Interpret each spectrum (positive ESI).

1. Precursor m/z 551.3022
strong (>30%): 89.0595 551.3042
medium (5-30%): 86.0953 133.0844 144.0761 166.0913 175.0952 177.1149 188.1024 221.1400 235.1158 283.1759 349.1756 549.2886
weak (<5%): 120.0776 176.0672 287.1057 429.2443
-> Small ions: 144.0761 C5H10N3O2+, 89.0595 C4H9O2+. No formula scored well. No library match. Retention 2.5 min.

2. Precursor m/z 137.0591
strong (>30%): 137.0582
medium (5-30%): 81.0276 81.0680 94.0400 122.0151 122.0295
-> Tentative composition C8H9O2+. Retention 2.6 min.

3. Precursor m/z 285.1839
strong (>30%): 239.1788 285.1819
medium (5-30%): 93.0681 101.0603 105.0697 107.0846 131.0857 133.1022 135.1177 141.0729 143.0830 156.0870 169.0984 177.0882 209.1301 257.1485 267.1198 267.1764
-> Precursor loses CH2O2 to 239.1788. Small ions: 131.0857 C10H11+, 107.0846 C8H11+, 105.0697 C8H9+. Candidate ion formulas, none certain: C19H25O2+, score 0.39. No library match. Retention 2.6 min.

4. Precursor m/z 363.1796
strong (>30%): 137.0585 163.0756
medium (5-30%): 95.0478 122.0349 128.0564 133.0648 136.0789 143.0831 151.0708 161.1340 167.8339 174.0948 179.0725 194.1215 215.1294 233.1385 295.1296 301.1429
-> Likely Secoisolariciresinol, COc1cc(CC(CO)C(CO)Cc2ccc(O)c(OC)c2)ccc1O or a close isomer (C20H26O6, [M+H]+). Retention 2.6 min.
Chance of each structure for C20H26O6 [M+H]+: Secoisolariciresinol, COc1cc(CC(CO)C(CO)Cc2ccc(O)c(OC)c2)ccc1O: 28%; Tetrahydrodehydrodiconiferyl alcohol, COc1cc(CC(CO)c2cc(CCCO)cc(OC)c2O)ccc1O: 9%; COc1cc(CC(CO)C(CO)Cc2ccc(O)c(CO)c2)ccc1O: 5%; other: 58%
Fragment ions: 301.1429: C18H21O4+; 233.1385: C11H21O5+; 163.0756: C10H11O2+; 137.0585: C8H9O2+; 133.0648: C9H9O+; 122.0349: C7H6O2+•

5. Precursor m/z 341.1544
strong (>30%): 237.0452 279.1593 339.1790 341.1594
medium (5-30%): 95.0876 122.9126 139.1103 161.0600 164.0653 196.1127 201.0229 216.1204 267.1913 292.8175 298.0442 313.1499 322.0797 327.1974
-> No formula scored well. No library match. Retention 2.6 min.

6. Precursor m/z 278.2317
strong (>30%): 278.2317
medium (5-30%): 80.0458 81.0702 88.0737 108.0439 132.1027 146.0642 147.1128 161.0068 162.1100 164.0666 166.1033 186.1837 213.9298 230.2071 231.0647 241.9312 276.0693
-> Tentative composition C14H32NO4+. This scan alone may not settle the call. Retention 2.6 min.

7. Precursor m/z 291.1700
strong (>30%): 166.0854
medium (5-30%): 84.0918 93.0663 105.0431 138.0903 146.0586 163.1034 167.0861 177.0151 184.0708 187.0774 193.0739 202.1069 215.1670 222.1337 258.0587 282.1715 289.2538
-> Likely formula C16H22N2O3 ([M+H]+, ion C16H23N2O3+). Retention 2.6 min.
Fragment ions: 166.0854: C9H12NO2+; 146.0586: C9H8NO+; 138.0903: C8H12NO+; 93.0663: C2H9N2O2+

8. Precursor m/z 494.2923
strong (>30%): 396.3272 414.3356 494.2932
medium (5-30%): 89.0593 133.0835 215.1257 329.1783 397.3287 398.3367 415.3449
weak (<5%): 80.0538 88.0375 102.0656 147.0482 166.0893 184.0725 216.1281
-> Tentative composition C27H44NO5S+. This scan alone may not settle the call. Retention 2.7 min.
Fragment ions: 494.2932: precursor; 414.3356: C27H44NO2+; 329.1783: C17H29O4S+

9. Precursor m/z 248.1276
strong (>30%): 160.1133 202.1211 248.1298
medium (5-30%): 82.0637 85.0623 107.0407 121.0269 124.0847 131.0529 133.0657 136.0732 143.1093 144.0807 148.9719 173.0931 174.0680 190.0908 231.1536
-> Precursor loses CH2O2 to 202.1211. Small ions: 144.0807 C10H10N+. No formula scored well. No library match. Retention 2.7 min.

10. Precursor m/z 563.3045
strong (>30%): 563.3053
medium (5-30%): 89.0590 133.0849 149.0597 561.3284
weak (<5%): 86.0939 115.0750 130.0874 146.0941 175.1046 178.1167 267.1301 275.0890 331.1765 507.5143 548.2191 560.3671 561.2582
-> Small ions: 115.0750 C6H11O2+, 89.0590 C4H9O2+. No formula scored well. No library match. Retention 2.7 min.

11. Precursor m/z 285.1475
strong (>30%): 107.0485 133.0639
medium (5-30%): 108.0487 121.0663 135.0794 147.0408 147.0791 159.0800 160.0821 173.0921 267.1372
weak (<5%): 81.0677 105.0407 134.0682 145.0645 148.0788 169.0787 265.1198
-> Tentatively Enterodiol, OCC(Cc1cccc(O)c1)C(CO)Cc1cccc(O)c1 (C18H22O4, [M+H-H2O]+). Retention 2.7 min.
Chance of each structure: Enterodiol, OCC(Cc1cccc(O)c1)C(CO)Cc1cccc(O)c1 as [M+H-H2O]+: 64%; Oc1cccc(CC2COCC2Cc2cccc(O)c2)c1 as [M+H]+: 21%; other: 15%
Fragment ions: 267.1372: C18H19O2+; 159.0800: C11H11O+; 147.0791: C10H11O+; 145.0645: C10H9O+; 135.0794: C9H11O+; 133.0639: C9H9O+; 107.0485: C7H7O+

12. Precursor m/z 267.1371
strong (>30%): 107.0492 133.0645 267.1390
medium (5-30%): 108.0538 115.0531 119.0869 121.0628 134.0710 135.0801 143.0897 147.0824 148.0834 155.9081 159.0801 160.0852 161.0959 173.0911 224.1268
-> Candidate ion formulas, none certain: C18H19O2+, score 0.77. If C18H19O2+: fragment formulas: 161.0959 C11H13O+, 159.0801 C11H11O+, 135.0801 C9H11O+, 133.0645 C9H9O+, 115.0531 C9H7+, 107.0492 C7H7O+. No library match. Retention 2.7 min.

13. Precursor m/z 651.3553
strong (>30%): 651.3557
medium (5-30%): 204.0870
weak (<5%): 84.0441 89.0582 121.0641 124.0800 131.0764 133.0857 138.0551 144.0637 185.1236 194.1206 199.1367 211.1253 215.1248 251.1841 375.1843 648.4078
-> Composition C29H56NaO14+; not identified further. Another ion of the same compound would help confirm this. Retention 2.7 min.

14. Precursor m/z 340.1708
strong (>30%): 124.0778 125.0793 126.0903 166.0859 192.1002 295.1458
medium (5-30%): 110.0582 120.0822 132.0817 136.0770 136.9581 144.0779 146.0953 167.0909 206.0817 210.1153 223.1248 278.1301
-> Small ions: 146.0953 C10H12N+. No formula scored well. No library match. Retention 2.8 min.

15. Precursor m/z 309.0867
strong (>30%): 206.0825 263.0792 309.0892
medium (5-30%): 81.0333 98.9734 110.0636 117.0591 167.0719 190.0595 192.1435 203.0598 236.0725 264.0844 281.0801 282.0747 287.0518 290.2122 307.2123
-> Precursor loses HCN to 282.0747. Small ions: 81.0333 C5H5O+. No formula scored well. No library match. Retention 2.8 min.

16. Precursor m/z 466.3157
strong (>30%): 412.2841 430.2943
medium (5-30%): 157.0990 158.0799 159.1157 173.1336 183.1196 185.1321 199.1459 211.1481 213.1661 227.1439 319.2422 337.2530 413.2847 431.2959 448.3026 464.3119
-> Likely glycocholic acid, CC(CCC(=O)NCC(=O)O)C1CCC2C3C(O)CC4CC(O)CCC4(C)C3CC(O)C12C (C26H43NO6, [M+H]+). Retention 2.9 min.
Chance of each structure for C26H43NO6 [M+H]+: glycocholic acid, CC(CCC(=O)NCC(=O)O)C1CCC2C3C(O)CC4CC(O)CCC4(C)C3CC(O)C12C: 88%; other: 12%
Fragment ions: 448.3026: C26H42NO5+; 430.2943: C26H40NO4+; 412.2841: C26H38NO3+; 337.2530: C24H33O+; 319.2422: C24H31+; 211.1481: C16H19+; 185.1321: C14H17+; 159.1157: C12H15+; 158.0799: C7H12NO3+

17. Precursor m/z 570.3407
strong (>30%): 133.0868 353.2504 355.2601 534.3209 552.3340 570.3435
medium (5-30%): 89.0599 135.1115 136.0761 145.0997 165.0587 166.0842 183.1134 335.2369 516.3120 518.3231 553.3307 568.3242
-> Tentative composition C33H48NO7+. Retention 3.0 min.

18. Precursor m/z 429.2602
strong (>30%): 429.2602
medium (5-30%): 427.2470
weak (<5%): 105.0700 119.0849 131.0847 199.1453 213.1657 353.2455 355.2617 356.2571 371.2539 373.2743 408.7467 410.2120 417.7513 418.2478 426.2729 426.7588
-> Composition C24H38NaO5+; not identified further. Retention 3.0 min.

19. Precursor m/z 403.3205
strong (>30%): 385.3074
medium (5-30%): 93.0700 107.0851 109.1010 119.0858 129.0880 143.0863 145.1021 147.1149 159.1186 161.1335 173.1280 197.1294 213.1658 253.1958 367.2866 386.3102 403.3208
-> Composition C26H43O3+; not identified further. Retention 3.1 min.

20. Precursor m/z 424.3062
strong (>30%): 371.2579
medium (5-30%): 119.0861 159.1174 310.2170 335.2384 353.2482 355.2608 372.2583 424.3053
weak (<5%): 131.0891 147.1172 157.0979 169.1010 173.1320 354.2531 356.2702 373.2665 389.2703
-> Candidate ion formulas, none certain: C24H42NO5+, score 0.28. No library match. Retention 3.1 min.

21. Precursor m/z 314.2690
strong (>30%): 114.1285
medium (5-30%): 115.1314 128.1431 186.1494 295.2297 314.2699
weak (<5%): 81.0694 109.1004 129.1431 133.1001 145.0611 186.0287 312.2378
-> Composition C18H36NO3+; not identified further. This scan alone may not settle the call. Retention 3.1 min.

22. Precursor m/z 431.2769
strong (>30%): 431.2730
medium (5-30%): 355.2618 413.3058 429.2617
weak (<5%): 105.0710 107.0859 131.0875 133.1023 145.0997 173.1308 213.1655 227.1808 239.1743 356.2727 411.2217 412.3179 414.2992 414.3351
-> Tentative composition C24H40NaO5+. Retention 3.2 min.

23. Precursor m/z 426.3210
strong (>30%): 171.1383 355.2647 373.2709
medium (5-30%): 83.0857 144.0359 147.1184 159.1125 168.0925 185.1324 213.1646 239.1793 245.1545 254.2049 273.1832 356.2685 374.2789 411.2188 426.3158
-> Composition C24H44NO5+; not identified further. Retention 3.2 min.

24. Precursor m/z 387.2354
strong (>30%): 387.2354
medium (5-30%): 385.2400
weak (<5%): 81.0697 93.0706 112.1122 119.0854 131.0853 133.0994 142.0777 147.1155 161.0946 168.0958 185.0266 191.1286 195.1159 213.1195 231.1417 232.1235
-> Small ions: 131.0853 C10H11+, 119.0854 C9H11+, 112.1122 C7H14N+, 81.0697 C6H9+. No formula scored well. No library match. Retention 3.2 min.

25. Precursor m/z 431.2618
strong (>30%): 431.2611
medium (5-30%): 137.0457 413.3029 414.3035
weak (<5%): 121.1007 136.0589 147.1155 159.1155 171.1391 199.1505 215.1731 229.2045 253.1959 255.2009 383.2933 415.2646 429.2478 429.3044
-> Small ions: 159.1155 C12H15+, 121.1007 C9H13+. No formula scored well. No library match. Retention 3.2 min.

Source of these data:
Species: Homo sapiens
Acquired on: maXis
Preparation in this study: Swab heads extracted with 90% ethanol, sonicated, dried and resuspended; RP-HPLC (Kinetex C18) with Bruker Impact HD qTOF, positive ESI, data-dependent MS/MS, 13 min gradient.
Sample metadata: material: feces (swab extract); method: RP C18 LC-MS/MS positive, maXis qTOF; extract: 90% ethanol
Title: AMG 500 antibiotics 09222016
Repository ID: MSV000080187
